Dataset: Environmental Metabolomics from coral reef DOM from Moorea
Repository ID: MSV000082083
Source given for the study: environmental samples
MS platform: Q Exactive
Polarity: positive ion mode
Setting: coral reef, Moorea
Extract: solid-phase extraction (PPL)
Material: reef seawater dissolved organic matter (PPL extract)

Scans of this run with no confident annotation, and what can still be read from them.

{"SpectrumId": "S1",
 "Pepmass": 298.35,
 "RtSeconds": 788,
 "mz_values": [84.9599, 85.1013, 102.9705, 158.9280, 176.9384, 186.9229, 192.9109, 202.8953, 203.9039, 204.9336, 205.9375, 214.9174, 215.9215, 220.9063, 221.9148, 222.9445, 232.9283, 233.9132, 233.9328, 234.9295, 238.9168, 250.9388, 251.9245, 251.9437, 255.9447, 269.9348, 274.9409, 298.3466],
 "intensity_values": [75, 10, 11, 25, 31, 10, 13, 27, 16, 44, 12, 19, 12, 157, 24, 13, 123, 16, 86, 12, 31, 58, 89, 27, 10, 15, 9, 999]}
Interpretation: Reads as inorganic or metal-containing ion. (p = 0.80)

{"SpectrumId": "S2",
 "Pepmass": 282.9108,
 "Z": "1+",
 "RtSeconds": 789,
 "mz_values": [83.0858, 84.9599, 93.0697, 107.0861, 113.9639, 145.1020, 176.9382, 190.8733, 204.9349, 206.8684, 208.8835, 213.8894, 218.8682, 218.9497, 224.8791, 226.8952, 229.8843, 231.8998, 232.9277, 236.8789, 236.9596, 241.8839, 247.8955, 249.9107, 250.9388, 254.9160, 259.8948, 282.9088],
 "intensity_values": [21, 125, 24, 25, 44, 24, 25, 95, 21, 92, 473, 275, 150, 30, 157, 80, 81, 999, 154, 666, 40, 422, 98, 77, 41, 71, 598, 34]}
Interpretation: Reads as inorganic or metal-containing ion. (p = 0.80)

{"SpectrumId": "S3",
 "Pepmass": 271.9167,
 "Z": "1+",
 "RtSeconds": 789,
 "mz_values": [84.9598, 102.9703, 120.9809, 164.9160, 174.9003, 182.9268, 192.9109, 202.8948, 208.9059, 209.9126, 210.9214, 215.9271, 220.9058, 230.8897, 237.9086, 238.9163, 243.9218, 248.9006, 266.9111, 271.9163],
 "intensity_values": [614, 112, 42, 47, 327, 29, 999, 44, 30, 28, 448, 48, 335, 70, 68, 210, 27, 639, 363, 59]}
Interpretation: Reads as inorganic or metal-containing ion. (p = 0.80)
